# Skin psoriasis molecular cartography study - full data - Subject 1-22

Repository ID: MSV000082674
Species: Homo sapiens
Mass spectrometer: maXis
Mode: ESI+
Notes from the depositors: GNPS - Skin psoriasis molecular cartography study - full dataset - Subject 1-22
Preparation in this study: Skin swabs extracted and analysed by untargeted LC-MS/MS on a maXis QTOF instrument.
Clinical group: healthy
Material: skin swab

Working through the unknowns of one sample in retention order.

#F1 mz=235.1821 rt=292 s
[86.0954, 24] C5H12N+ (loss of C9H11NO)|[212.9989, 1]|[219.0435, 3]|[235.1808, 100] precursor
Assignment: Tentative composition C14H23N2O+. A better scan would help confirm this.

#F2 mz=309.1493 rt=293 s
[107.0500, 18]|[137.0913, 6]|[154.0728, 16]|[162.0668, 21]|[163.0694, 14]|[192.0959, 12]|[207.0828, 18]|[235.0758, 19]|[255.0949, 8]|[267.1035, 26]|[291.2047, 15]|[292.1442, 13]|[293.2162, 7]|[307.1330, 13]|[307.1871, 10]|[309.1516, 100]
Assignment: Losses from the precursor: C3H6 to 267.1035. Small ions: 107.0500 C7H7O+.

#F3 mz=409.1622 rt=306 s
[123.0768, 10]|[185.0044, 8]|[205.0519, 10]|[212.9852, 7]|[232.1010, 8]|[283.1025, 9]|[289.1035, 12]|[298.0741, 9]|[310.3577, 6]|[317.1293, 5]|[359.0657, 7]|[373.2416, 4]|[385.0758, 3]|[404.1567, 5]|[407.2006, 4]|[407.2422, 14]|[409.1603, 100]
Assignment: Tentative composition C22H26NaO6+. A better scan would help confirm this.

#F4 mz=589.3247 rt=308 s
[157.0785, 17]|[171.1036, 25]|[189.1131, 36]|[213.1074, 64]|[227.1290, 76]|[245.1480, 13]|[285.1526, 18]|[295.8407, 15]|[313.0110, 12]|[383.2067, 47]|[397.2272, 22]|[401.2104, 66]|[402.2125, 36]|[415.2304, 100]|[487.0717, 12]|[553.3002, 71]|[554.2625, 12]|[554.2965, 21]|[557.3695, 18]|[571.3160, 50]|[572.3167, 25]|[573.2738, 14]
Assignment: Composition C29H49O12+; not identified further. A better scan would help confirm this.

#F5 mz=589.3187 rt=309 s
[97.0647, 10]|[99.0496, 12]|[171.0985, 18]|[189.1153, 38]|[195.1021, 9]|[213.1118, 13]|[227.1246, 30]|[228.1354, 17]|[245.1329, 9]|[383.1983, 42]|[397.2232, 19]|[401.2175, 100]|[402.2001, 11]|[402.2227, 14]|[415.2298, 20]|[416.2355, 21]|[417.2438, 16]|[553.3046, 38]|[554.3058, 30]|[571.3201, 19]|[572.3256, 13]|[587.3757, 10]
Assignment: Composition C29H49O12+; not identified further. A better scan would help confirm this.

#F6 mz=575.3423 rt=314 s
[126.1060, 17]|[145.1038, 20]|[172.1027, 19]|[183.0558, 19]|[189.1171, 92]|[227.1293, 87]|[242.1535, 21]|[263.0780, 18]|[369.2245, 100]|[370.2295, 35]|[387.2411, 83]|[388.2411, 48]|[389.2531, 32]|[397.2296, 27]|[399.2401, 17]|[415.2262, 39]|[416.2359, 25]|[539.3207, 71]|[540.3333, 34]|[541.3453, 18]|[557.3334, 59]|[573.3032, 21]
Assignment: Composition C29H51O11+; not identified further. A better scan would help confirm this.

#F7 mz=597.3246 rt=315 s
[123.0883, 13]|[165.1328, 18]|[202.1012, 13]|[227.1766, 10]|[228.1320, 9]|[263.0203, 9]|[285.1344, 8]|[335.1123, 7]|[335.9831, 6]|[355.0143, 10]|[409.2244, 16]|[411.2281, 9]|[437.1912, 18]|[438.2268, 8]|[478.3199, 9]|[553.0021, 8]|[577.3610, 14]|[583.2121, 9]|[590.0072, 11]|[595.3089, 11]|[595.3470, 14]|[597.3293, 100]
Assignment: Tentative composition C29H50NaO11+. A better scan would help confirm this.

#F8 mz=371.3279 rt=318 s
[211.2074, 1]|[268.2630, 100] C17H34NO+ (loss of C4H9NO2)|[269.2669, 15]|[270.2703, 1]|[371.3254, 16] precursor
Assignment: Tentative composition C21H43N2O3+.

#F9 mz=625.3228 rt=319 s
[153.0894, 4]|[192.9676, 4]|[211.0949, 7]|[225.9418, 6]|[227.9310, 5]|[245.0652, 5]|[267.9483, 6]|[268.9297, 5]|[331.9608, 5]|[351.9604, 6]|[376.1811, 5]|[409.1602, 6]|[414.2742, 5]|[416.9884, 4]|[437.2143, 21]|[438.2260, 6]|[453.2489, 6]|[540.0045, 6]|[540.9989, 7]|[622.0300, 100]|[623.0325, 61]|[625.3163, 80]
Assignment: Tentative composition C30H50NaO12+. A better scan would help confirm this. Some main peaks are unassigned, so the spectrum may be mixed.

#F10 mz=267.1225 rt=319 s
[93.0731, 24]|[119.0487, 100] C8H7O+ (loss of C6H12O4)|[175.1466, 15]|[251.2021, 18]|[265.1889, 19]
Assignment: Tentative composition C14H19O5+.
Candidates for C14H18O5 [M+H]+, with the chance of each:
  (4-hydroxy-5-methoxyoxolan-2-yl)methyl 4-methylbenzoate, COC1OC(COC(=O)c2ccc(C)cc2)CC1O, p=10%
  other, p=90%

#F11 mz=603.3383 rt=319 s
[97.0993, 4]|[155.1105, 4]|[171.1045, 15]|[189.1120, 10] C9H17O4+|[227.1271, 61] C12H19O4+|[228.1336, 10]|[245.1461, 4]|[291.1739, 4]|[379.2065, 12]|[397.2242, 42] C21H33O7+|[411.2218, 4]|[415.2328, 100] C21H35O8+ (loss of C9H16O4)|[416.2380, 30]|[417.2370, 7]|[417.9767, 4]|[483.1748, 4]|[549.2840, 4]|[567.3212, 27]|[568.3121, 4]|[585.3273, 24] C30H49O11+ (loss of H2O)|[586.3354, 6]|[587.3300, 7]
Assignment: Tentative composition C30H51O12+.

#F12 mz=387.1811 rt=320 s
[91.0512, 8]|[111.0852, 13]|[119.0478, 100] C8H7O+|[137.0572, 10]|[153.0682, 13]|[189.0236, 8]|[189.0831, 5]|[196.0680, 10]|[201.0762, 19] C9H13O5+ (loss of C13H14O)|[227.1255, 15]|[239.1293, 9] C13H19O4+ (loss of C9H8O2)|[249.1131, 5] C14H17O4+ (loss of C8H10O2)|[267.1178, 47] C21H15+ (loss of CH12O6)|[268.1286, 35] C14H20O5+•|[293.1739, 8]|[313.2182, 10]|[324.1921, 6]|[349.1450, 7]|[365.1206, 6]|[366.0605, 8]|[383.1404, 13]|[383.9012, 5]
Assignment: Tentative composition C22H27O6+. A better scan would help confirm this.
Candidates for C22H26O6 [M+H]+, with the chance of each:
  Cc1ccc(C2OCC(C(O)C(O)C3COC(c4ccc(C)cc4)O3)O2)cc1, p=7%
  O=C(Cc1ccccc1)c1ccc2c(c1)OCCOCCOCCOCCO2, p=3%
  other, p=90%

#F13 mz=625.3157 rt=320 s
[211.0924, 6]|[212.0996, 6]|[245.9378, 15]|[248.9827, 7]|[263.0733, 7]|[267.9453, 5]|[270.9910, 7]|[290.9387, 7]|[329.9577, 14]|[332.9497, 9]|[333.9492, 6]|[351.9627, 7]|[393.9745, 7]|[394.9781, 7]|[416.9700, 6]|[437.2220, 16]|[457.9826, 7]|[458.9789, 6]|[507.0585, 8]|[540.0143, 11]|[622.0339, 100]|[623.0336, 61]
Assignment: Tentative composition C30H50NaO12+. A better scan would help confirm this. Some main peaks are unassigned, so the spectrum may be mixed.

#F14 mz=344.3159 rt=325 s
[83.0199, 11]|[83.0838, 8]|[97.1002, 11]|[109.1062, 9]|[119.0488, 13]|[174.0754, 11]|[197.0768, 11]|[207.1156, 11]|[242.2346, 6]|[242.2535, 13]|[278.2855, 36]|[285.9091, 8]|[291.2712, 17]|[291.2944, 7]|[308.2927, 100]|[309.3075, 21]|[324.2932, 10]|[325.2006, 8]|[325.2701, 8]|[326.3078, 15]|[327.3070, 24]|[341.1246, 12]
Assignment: Composition C20H42NO3+; not identified further.

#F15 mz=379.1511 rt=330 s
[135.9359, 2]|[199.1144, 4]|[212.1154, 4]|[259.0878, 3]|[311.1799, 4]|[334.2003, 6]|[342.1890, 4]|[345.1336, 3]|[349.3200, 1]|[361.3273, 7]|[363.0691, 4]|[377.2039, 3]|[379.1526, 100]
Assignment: Composition C21H24NaO5+; not identified further. This ion alone may not settle the call.
